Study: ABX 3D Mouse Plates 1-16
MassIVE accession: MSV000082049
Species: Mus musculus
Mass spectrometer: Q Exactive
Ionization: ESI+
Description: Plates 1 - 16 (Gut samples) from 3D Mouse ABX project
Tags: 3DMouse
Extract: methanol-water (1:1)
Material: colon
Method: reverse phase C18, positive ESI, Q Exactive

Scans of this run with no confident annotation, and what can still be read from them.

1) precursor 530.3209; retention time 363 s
104.1071(999)[C5H14NO+] 471.2490(401)[C22H41NaO7P+ loss of C3H9N] 86.0965(205)[C5H12N+] 146.9819(195)[C2H5NaO4P+] 530.3215(68)[precursor] 325.2739(53)[C20H37O3+] 184.0737(48) 105.1101(26) 472.2509(23)
ID: A weak lead: LPC 17:1, C25H50NO7P, [M+Na]+.

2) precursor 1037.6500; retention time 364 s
104.1071(999)[C5H14NO+] 146.9820(476)[C2H5NaO4P+] 86.0966(433)[C5H12N+] 518.3229(320) 483.2486(275) 542.3220(270) 459.2491(233) 313.2732(199)[C19H37O3+] 70.0655(83)[C4H8N+] 72.0809(44)[C4H10N+] 120.0810(41)[C8H10N+] 84.0810(37) 129.1023(34) 84.0444(24) 337.2754(22) 71.0732(22) 71.0858(21) 539.7962(21) 83.0859(20)
ID: A weak lead: LPC 17:1, C25H50NO7P, [2M+Na]+. Another ion of the same compound would help confirm this.

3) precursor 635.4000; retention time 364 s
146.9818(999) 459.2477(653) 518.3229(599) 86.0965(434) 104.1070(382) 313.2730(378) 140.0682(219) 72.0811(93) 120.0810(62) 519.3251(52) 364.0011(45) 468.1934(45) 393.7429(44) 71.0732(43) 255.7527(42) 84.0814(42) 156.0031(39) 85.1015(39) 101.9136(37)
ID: Low-mass fragments fit 120.0810 C8H10N+, 104.1070 C5H14NO+, 86.0965 C5H12N+, 72.0811 C4H10N+.

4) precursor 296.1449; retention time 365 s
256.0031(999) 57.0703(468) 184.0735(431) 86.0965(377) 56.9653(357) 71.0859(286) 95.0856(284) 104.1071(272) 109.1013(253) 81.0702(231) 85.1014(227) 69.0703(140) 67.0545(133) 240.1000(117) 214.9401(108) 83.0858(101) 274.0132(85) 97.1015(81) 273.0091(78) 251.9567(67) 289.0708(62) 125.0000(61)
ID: Low-mass fragments fit 104.1071 C5H14NO+, 97.1015 C7H13+, 95.0856 C7H11+, 86.0965 C5H12N+, 85.1014 C6H13+, 83.0858 C6H11+, 81.0702 C6H9+, 71.0859 C5H11+, 69.0703 C5H9+, 67.0545 C5H7+, 57.0703 C4H9+.

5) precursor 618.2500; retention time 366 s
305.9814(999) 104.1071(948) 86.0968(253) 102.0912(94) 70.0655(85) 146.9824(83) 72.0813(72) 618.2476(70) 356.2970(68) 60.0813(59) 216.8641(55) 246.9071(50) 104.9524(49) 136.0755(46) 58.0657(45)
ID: Low-mass fragments fit 104.1071 C5H14NO+, 86.0968 C5H12N+, 72.0813 C4H10N+, 70.0655 C4H8N+, 60.0813 C3H10N+.

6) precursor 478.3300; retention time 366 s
478.3293(999)[precursor] 86.0967(893)[C5H12N+] 337.2742(417)[C21H37O3+ loss of C3H12NO3P] 163.0159(265)[C5H8O4P+] 124.9997(200)[C2H6O4P+] 62.0605(170)[C2H8NO+] 419.2550(167)[C21H40O6P+ loss of C3H9N] 81.0701(153)[C6H9+] 95.0857(142)[C7H11+] 109.1015(118)[C8H13+] 104.1071(109)[C5H14NO+] 67.0546(92)[C5H7+] 184.0738(53)[C5H15NO4P+] 71.0861(52)[C5H11+] 434.2358(50) 123.1172(42)[C9H15+] 306.2782(39)[C20H36NO+ loss of C4H13O5P] 181.0263(38)[C5H10O5P+] 338.2793(38) 107.0853(38)[C8H11+] 57.0703(34) 314.2777(33)
ID: Probably LPC 16:0, C24H50NO7P, as [M+H-H2O]+.

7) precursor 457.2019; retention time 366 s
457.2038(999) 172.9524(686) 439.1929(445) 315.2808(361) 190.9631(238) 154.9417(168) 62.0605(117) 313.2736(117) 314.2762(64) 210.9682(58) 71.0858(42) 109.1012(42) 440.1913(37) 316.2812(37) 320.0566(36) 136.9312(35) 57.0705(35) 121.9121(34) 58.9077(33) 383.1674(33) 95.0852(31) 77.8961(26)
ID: Precursor loses H2O to 439.1929. Low-mass fragments fit 109.1012 C8H13+, 71.0858 C5H11+, 62.0605 C2H8NO+, 57.0705 C4H9+. Candidate ion formulas, none certain: C23H35Cl2N2O3+ (65% of fragment height).

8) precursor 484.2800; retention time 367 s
441.2384(999)[C21H39NaO6P+ loss of C2H5N] 176.9924(409)[C3H7NaO5P+] 423.2262(218)[C21H37NaO5P+ loss of C2H7NO] 104.1073(161)[C5H14NO+] 484.2819(143)[precursor] 184.0732(143) 442.2418(94) 86.0969(42)[C5H12N+] 120.9662(36) 105.1109(32) 355.9357(32) 185.0780(30) 145.9985(28) 276.1453(26) 87.1203(23) 76.8786(20)
ID: A weak lead: LPE O-18:3, C23H44NO6P, [M+Na]+.

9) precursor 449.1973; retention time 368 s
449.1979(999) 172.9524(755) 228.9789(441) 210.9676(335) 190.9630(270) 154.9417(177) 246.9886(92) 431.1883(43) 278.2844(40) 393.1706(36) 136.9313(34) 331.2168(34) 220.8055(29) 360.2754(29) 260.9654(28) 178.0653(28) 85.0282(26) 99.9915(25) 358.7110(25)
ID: Candidate ion formulas, none certain: C22H34NaO6S+ (69% of fragment height).

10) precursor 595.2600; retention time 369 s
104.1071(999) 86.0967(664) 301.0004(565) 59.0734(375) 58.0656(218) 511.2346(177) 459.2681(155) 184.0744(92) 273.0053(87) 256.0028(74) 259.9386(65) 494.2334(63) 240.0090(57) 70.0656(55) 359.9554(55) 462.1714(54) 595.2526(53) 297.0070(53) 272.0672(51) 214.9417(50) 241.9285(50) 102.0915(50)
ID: Low-mass fragments fit 104.1071 C5H14NO+, 86.0967 C5H12N+, 70.0656 C4H8N+, 58.0656 C3H8N+.

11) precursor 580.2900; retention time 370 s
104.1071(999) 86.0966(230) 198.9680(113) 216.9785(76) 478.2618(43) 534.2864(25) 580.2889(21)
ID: Low-mass fragments fit 104.1071 C5H14NO+, 86.0966 C5H12N+. Candidate ion formulas, none certain: C34H46NO3S2+ (96% of fragment height); C28H47NNaO8S+ (96% of fragment height).

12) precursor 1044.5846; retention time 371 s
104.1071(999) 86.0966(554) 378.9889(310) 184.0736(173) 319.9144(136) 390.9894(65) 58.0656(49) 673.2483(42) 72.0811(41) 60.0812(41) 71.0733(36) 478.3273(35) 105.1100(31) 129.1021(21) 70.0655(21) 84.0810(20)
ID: Low-mass fragments fit 104.1071 C5H14NO+, 86.0966 C5H12N+.

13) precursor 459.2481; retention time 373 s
459.2486(999)[precursor] 146.9818(439)[C2H5NaO4P+] 313.2739(267)[C19H37O3+ loss of C2H4NaO4P] 57.0703(40)[C4H9+] 71.0858(31)[C5H11+] 176.9928(25)[C3H7NaO5P+] 91.9259(24) 415.2213(23)[C19H37NaO6P+ loss of C2H4O] 85.1013(20)[C6H13+] 169.1367(19)
ID: Tentatively C=COP(=O)(O)OCC(O)COC(=O)CCCCCCCCCCCCCCC or a related isomer (C21H41O7P, [M+Na]+). Likely class: Glycerophospholipids.
Chance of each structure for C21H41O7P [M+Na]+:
- C=COP(=O)(O)OCC(O)COC(=O)CCCCCCCCCCCCCCC, p=25%
- CCCCCCCCCCCCCCCC(=O)OCC(O)COP1(=O)OCCO1 (in silico), p=10%
- other, p=65%

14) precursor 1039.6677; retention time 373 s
104.1071(999)[C5H14NO+] 146.9819(507) 86.0966(294)[C5H12N+] 459.2487(287) 518.3224(243) 544.3381(227) 485.2642(192) 339.2896(123)[C21H39O3+] 313.2733(56)[C19H37O3+]
ID: Probably LPC 18:2, C26H50NO7P, as [2M+H]+. Another ion of the same compound would help confirm this.

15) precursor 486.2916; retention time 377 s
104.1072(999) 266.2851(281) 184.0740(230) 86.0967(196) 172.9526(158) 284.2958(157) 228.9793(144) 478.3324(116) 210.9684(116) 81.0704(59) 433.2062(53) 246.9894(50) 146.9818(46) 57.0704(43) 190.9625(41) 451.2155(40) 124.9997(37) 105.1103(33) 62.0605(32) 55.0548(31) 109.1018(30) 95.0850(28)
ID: Low-mass fragments fit 104.1072 C5H14NO+, 86.0967 C5H12N+, 81.0704 C6H9+.

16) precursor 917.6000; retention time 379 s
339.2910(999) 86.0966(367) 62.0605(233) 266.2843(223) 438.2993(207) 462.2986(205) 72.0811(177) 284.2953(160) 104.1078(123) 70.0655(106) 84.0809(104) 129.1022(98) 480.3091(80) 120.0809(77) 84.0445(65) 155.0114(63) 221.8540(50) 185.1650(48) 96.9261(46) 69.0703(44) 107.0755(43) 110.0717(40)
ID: Low-mass fragments fit 120.0809 C8H10N+, 104.1078 C5H14NO+, 86.0966 C5H12N+, 84.0809 C5H10N+, 84.0445 C4H6NO+, 72.0811 C4H10N+, 70.0655 C4H8N+, 62.0605 C2H8NO+.

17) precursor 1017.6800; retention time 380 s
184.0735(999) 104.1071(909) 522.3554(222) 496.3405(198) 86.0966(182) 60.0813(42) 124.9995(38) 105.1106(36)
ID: Low-mass fragments fit 104.1071 C5H14NO+, 86.0966 C5H12N+.

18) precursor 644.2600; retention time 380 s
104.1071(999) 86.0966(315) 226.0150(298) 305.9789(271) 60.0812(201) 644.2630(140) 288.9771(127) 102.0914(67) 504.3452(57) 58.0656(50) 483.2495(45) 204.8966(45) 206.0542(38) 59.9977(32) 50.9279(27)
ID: Low-mass fragments fit 104.1071 C5H14NO+, 102.0914 C5H12NO+, 86.0966 C5H12N+, 60.0812 C3H10N+, 58.0656 C3H8N+.

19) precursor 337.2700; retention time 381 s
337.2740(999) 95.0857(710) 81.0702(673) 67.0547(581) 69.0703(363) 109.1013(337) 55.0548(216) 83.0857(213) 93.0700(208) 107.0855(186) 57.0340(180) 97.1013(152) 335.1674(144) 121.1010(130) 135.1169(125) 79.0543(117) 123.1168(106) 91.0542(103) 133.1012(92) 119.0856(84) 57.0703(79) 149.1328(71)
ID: Low-mass fragments fit 135.1169 C10H15+, 133.1012 C10H13+, 123.1168 C9H15+, 121.1010 C9H13+, 119.0856 C9H11+, 109.1013 C8H13+, 107.0855 C8H11+, 97.1013 C7H13+, 95.0857 C7H11+, 93.0700 C7H9+, 91.0542 C7H7+, 83.0857 C6H11+, 81.0702 C6H9+, 79.0543 C6H7+, 69.0703 C5H9+, 67.0547 C5H7+, 57.0703 C4H9+, 57.0340 C3H5O+, 55.0548 C4H7+. Candidate ion formulas, none certain: C16H37N2O5+ (96% of fragment height).

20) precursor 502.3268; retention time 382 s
104.1071(999)[C5H14NO+] 443.2539(651)[C21H41NaO6P+ loss of C3H9N] 86.0966(225)[C5H12N+] 459.2481(161) 502.3313(150)[precursor] 339.2900(70)[C21H39O3+ loss of C3H11NNaO3P] 444.2578(53) 146.9814(50)[C2H5NaO4P+] 441.2380(41) 120.9661(39) 195.0033(25)
ID: Ion C24H50NNaO6P+, likely [M+Na]+ of C24H50NO6P; structure open. Likely class: Glycerophospholipids.

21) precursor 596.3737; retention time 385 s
104.1071(999)[C5H14NO+] 184.0736(864)[C5H15NO4P+] 86.0965(330)[C5H12N+] 146.9821(84) 596.3721(82)[precursor] 60.0813(81)[C3H10N+] 125.0000(78)[C2H6O4P+] 105.1106(37) 536.2836(35) 72.0815(23)
ID: A weak lead: LPC 24:6, C32H54NO7P, [M+H]+.

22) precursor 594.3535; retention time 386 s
104.1072(999)[C5H14NO+] 535.2800(300)[C27H45NaO7P+ loss of C3H9N] 301.1549(281)[C13H27NaO4P+] 146.9819(221)[C2H5NaO4P+] 86.0966(179)[C5H12N+] 180.1022(132)[C10H14NO2+] 302.1580(68) 594.3534(49)[precursor] 536.2839(37)
ID: A weak lead: LPC 22:4, C30H54NO7P, [M+Na]+.
